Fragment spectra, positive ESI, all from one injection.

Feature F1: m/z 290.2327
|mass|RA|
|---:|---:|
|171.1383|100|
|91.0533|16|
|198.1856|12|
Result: Best ion formula, uncertain: C15H32NO4+. (p = 0.74). Retention time: 3.6 min.
Annotated peaks: m/z 171.1383 C10H19O2+ (loss of C5H13NO2); m/z 198.1856 C12H24NO+ (loss of C3H8O3)

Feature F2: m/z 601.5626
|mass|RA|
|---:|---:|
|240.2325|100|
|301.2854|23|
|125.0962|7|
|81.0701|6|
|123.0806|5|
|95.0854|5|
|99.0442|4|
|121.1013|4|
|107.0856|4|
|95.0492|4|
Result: Best ion formula, uncertain: C34H73N4O4+. (p = 0.78). Retention time: 4.8 min.
Annotated peaks: m/z 81.0701 C6H9+; m/z 95.0854 C7H11+; m/z 99.0442 C5H7O2+; m/z 107.0856 C8H11+; m/z 121.1013 C9H13+; m/z 123.0806 C8H11O+; m/z 125.0962 C8H13O+; m/z 240.2325 C15H30NO+; m/z 301.2854 C17H37N2O2+
Chance of each structure for C17H36N2O2 [2M+H]+: lauramidopropyl dimethylamine oxide, CCCCCCCCCCCC(=O)NCCC[N+](C)(C)[O-], p=30%; something else, p=70%

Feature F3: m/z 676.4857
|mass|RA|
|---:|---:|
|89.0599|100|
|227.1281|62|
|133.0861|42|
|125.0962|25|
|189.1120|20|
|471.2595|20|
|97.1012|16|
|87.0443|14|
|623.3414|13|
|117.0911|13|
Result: [M+NH4]+ of C32H66O13; a weak lead is CCCCCCCCOCCOCCOCCOCCOCCOCCOCCOCCOCCOCCOCCOCCO or something close to it. Likely class: Organooxygen compounds. (p = 0.50). Retention time: 5.2 min.
Annotated peaks: m/z 87.0443 C4H7O2+; m/z 89.0599 C4H9O2+; m/z 97.1012 C7H13+; m/z 117.0911 C6H13O2+; m/z 125.0962 C8H13O+; m/z 133.0861 C6H13O3+; m/z 189.1120 C9H17O4+; m/z 227.1281 C12H19O4+
Chance of each structure for C32H66O13 [M+NH4]+: CCCCCCCCOCCOCCOCCOCCOCCOCCOCCOCCOCCOCCOCCOCCO, p=37%; something else, p=63%

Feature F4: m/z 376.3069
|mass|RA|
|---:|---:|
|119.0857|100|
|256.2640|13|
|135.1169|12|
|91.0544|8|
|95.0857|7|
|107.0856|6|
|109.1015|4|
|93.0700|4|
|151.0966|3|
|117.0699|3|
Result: Best ion formula, uncertain: C20H42NO5+. (p = 0.63). Retention time: 5.3 min.
Annotated peaks: m/z 91.0544 C7H7+; m/z 95.0857 C7H11+; m/z 107.0856 C8H11+; m/z 119.0857 C9H11+; m/z 135.1169 C10H15+; m/z 256.2640 C16H34NO+ (loss of C4H8O4)

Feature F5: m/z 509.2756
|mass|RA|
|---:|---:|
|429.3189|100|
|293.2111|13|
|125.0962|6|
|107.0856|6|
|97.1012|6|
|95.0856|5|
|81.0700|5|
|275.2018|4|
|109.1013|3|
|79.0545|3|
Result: Best ion formula, uncertain: C22H46NaO9S+. Another ion of the same compound would help confirm this. (p = 0.68). Retention time: 6.1 min.
Annotated peaks: m/z 81.0700 C6H9+; m/z 95.0856 C7H11+; m/z 97.1012 C7H13+; m/z 107.0856 C8H11+; m/z 125.0962 C8H13O+; m/z 429.3189 C22H46NaO6+ (loss of SO3)

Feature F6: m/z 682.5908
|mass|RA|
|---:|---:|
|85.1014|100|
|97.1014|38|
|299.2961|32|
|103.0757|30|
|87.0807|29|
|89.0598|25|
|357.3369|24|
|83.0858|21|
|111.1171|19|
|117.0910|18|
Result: Low-mass fragments fit 117.0910 C6H13O2+, 111.1171 C8H15+, 103.0757 C5H11O2+, 97.1014 C7H13+, 89.0598 C4H9O2+, 87.0807 C5H11O+, 85.1014 C6H13+, 83.0858 C6H11+. Possible markers: 89.0598 (polyethylene glycol unit). Retention time: 8.8 min.

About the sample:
Organism listed for the study: Homo sapiens
Instrument: Q Exactive
Study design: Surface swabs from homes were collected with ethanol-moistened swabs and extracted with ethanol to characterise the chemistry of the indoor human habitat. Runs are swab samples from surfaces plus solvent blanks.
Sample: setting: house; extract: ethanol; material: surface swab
Project: Homechem LCMS data
